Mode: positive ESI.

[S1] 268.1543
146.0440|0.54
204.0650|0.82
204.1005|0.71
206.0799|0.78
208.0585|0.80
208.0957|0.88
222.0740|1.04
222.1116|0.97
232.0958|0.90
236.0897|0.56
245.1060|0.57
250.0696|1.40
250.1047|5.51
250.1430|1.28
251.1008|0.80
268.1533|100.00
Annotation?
Composition C14H22NO4+; not identified further. Another ion of the same compound would help confirm this. RT = 0.7 min

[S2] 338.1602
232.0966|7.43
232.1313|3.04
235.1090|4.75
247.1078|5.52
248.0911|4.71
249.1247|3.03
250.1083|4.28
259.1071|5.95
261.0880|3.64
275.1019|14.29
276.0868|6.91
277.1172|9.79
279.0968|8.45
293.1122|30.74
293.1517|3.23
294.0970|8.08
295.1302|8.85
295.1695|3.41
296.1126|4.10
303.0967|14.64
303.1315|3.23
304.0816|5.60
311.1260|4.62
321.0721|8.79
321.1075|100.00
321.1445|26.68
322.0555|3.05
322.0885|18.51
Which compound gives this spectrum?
Reads as metal adduct ion. Confidence 0.75. RT = 1.3 min

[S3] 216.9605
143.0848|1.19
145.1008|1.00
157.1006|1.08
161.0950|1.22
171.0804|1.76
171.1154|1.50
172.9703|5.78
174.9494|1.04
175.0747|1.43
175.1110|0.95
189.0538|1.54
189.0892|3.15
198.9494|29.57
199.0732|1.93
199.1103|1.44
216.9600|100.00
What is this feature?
Ion C6H6BrN2O2+, likely [M+H]+ of C6H5BrN2O2; structure open. This scan alone may not settle the call. Confidence 0.87. RT = 2.8 min.
Possible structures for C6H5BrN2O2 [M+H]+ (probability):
0.27 2-amino-5-bromopyridine-3-carboxylic acid, Nc1ncc(Br)cc1C(=O)O
0.73 none of these
Peaks:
172.9703 C5H6BrN2+ loss of CO2
198.9494 C6H4BrN2O+ loss of H2O
216.9600 C6H6BrN2O2+ precursor

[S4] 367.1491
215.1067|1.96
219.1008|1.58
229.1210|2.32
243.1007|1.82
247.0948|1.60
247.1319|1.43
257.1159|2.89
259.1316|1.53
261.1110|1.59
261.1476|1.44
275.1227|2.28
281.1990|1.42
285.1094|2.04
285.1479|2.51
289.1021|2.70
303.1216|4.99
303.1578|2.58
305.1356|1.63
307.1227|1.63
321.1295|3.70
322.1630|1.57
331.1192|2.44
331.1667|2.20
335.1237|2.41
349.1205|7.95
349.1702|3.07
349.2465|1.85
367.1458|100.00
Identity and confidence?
Precursor loses C6H6 to 289.1021. No formula scored well. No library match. RT = 4.3 min

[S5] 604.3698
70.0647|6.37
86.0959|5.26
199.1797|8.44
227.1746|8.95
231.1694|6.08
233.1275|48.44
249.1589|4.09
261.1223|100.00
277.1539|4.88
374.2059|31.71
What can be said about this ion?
[M+H]+ of C31H49N5O7; a weak lead is CCC(C)C(NC(=O)C(N)Cc1ccc(O)cc1)C(=O)NC(C(=O)N1CCCC1C(=O)NC(CC(C)C)C(=O)O)C(C)C or something close to it. Likely class: Polypeptides. Confidence 0.52. RT = 4.8 min.
Peaks:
70.0647 C4H8N+
86.0959 C5H12N+
199.1797 C11H23N2O+
227.1746 C12H23N2O2+
231.1694 C11H23N2O3+
233.1275 C13H17N2O2+
249.1589 C14H21N2O2+
261.1223 C14H17N2O3+
277.1539 C15H21N2O3+
374.2059 C20H28N3O4+

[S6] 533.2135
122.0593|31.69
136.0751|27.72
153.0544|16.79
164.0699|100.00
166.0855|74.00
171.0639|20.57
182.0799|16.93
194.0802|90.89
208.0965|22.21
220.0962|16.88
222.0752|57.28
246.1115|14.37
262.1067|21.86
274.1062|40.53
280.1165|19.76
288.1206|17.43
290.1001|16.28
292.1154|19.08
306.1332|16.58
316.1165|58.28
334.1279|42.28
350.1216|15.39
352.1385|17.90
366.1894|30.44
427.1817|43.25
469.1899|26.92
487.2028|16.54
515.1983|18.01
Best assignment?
Ion C26H33N2O10+, likely [M+H]+ of C26H32N2O10; structure open. Likely class: Carboxylic acids and derivatives. Confidence 0.78. RT = 5.1 min.
Possible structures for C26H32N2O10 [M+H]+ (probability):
0.41 COC(=O)CN(CC(=O)OC)c1ccccc1OCCOc1ccccc1N(CC(=O)OC)CC(=O)OC
0.59 none of these
Peaks:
122.0593 C7H8NO+
136.0751 C8H10NO+
153.0544 C8H9O3+
164.0699 C9H10NO2+
166.0855 C9H12NO2+
171.0639 C8H11O4+
182.0799 C9H12NO3+
194.0802 C10H12NO3+
208.0965 C11H14NO3+
220.0962 C12H14NO3+
222.0752 C11H12NO4+
246.1115 C14H16NO3+
262.1067 C14H16NO4+
274.1062 C15H16NO4+
280.1165 C14H18NO5+
290.1001 C15H16NO5+
316.1165 C17H18NO5+
334.1279 C17H20NO6+
350.1216 C17H20NO7+
352.1385 C17H22NO7+
366.1894 C19H28NO6+
427.1817 C20H29NO9+•

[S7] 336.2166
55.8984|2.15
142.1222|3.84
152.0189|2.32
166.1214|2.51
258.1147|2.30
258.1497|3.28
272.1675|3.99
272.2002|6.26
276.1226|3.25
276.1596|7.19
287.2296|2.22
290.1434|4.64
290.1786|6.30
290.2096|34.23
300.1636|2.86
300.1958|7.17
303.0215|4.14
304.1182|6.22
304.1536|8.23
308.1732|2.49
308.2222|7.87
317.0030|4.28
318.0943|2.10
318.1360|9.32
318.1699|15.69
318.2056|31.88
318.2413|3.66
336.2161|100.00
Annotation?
Composition C19H30NO4+; not identified further. RT = 6.0 min

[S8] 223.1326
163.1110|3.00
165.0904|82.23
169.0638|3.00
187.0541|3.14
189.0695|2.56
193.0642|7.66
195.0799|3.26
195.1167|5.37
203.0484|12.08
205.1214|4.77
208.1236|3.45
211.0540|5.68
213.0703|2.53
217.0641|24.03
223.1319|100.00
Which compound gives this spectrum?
Ion C13H19O3+, likely [M+H]+ of C13H18O3; structure open. Confidence 0.82. RT = 6.1 min.
Peaks:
165.0904 C10H13O2+ loss of C3H6O
205.1214 C13H17O2+ loss of H2O
223.1319 C13H19O3+ precursor

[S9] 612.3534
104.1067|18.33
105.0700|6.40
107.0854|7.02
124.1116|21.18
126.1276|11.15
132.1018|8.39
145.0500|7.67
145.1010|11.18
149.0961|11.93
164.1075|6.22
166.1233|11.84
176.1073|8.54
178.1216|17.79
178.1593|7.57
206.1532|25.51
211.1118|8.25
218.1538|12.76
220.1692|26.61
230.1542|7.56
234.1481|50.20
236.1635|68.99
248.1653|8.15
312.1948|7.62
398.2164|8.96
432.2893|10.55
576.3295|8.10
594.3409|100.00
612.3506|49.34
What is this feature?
Best ion formula, uncertain: C35H50NO8+. Confidence 0.61. RT = 6.1 min.
Possible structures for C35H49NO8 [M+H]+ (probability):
0.14 CC=C(C)C1OC2(CC(=NOC)C1C)CC1CC(CC=C(C)CC(C)C=CC=C3COC4C(O)C(C)=CC(C(=O)O1)C34O)O2
0.86 none of these
Peaks:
104.1067 C5H14NO+
105.0700 C8H9+
107.0854 C8H11+
124.1116 C8H14N+
126.1276 C8H16N+
132.1018 C6H14NO2+
145.1010 C11H13+
149.0961 C10H13O+
178.1216 C11H16NO+
206.1532 C13H20NO+
218.1538 C14H20NO+
220.1692 C14H22NO+
234.1481 C14H20NO2+
236.1635 C14H22NO2+
312.1948 C20H26NO2+
398.2164 C20H32NO7+
576.3295 C35H46NO6+ loss of 2 H2O
594.3409 C35H48NO7+ loss of H2O
612.3506 C35H50NO8+ precursor

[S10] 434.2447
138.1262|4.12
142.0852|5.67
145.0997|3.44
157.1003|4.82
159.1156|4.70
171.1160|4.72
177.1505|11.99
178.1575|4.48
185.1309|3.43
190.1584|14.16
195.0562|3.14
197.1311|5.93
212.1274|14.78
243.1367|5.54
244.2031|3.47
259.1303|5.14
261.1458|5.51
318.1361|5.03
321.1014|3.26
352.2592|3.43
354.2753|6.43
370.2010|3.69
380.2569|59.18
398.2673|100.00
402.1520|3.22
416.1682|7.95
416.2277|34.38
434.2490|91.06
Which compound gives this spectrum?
Precursor loses HCl to 398.2673. Small ions: 142.0852 C7H12NO2+. No formula scored well. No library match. RT = 6.4 min

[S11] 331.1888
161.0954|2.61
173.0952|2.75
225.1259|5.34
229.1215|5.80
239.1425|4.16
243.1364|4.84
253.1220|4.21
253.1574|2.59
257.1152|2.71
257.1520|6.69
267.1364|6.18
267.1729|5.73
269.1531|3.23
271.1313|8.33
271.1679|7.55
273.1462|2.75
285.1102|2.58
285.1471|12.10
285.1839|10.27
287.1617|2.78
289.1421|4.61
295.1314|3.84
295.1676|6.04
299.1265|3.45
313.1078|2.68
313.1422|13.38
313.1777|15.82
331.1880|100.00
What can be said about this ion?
Best ion formula, uncertain: C20H27O4+. Confidence 0.79. RT = 6.6 min.
Peaks:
161.0954 C11H13O+
173.0952 C12H13O+
225.1259 C16H17O+
229.1215 C15H17O2+
239.1425 C17H19O+ loss of C3H8O3
243.1364 C16H19O2+ loss of C4H8O2
253.1220 C17H17O2+ loss of C3H10O2
253.1574 C18H21O+ loss of C2H6O3
257.1152 C16H17O3+ loss of C4H10O
257.1520 C17H21O2+ loss of C3H6O2
267.1364 C18H19O2+ loss of C2H8O2
267.1729 C19H23O+ loss of CH2O2 + H2O
269.1531 C18H21O2+ loss of C2H6O2
271.1313 C17H19O3+ loss of C3H8O
271.1679 C18H23O2+ loss of C2H4O2
285.1471 C18H21O3+ loss of C2H6O
285.1839 C19H25O2+ loss of CH2O2
289.1421 C17H21O4+ loss of C3H6
295.1676 C20H23O2+ loss of 2 H2O
313.1777 C20H25O3+ loss of H2O
331.1880 C20H27O4+ precursor

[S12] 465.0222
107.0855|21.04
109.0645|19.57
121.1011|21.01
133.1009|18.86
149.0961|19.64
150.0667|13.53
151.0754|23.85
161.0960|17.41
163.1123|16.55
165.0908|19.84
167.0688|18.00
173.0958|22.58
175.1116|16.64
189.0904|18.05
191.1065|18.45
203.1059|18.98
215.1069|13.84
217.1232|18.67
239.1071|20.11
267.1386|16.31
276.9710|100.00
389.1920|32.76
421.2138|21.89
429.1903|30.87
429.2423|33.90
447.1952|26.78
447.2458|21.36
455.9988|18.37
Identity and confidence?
Small ions: 133.1009 C10H13+, 121.1011 C9H13+, 109.0645 C7H9O+, 107.0855 C8H11+. No formula scored well. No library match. RT = 6.7 min

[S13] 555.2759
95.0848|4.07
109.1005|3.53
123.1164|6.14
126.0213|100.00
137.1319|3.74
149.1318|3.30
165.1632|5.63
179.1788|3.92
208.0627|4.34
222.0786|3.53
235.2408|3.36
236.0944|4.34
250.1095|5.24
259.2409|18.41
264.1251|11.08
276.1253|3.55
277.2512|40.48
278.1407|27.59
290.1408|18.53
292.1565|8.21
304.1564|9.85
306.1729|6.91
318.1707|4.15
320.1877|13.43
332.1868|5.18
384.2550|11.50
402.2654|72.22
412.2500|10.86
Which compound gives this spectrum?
Ion C24H47N2O8S2+, likely [M+H]+ of C24H46N2O8S2; structure open. Confidence 0.75. RT = 6.7 min.
Peaks:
95.0848 C7H11+
123.1164 C9H15+
126.0213 C2H8NO3S+
165.1632 C12H21+
208.0627 C7H14NO4S+
236.0944 C9H18NO4S+
250.1095 C10H20NO4S+
259.2409 C19H31+
264.1251 C11H22NO4S+
277.2512 C19H33O+
278.1407 C12H24NO4S+
290.1408 C13H24NO4S+
292.1565 C13H26NO4S+
304.1564 C14H26NO4S+
306.1729 C14H28NO4S+
320.1877 C15H30NO4S+
332.1868 C16H30NO4S+
384.2550 C21H38NO3S+
402.2654 C21H40NO4S+
412.2500 C22H38NO4S+

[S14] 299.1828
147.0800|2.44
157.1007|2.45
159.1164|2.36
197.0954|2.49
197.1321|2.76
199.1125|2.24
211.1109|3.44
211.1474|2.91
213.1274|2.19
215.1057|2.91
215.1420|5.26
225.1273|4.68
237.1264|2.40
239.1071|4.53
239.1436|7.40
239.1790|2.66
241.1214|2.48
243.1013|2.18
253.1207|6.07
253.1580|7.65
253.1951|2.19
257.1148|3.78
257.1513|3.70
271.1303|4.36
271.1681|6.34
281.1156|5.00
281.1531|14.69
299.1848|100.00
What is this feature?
Reads as calcium adduct ion (CaC14H31N2S+). Confidence 0.62. RT = 7.0 min

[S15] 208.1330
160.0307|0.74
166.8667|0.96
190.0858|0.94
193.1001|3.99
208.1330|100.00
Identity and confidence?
Composition C12H18NO2+; not identified further. This scan alone may not settle the call. RT = 7.2 min

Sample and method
Source given for the study: environmental samples
Instrument: LTQ Orbitrap Elite
Sample metadata: extract: PPL solid-phase extraction; method: LC-MS/MS positive mode, LTQ Orbitrap Elite; latitude and longitude as deposited: 32.58 N, 117.13 W; material: seawater or river water; setting: surf zone; site: Imperial Beach
Study: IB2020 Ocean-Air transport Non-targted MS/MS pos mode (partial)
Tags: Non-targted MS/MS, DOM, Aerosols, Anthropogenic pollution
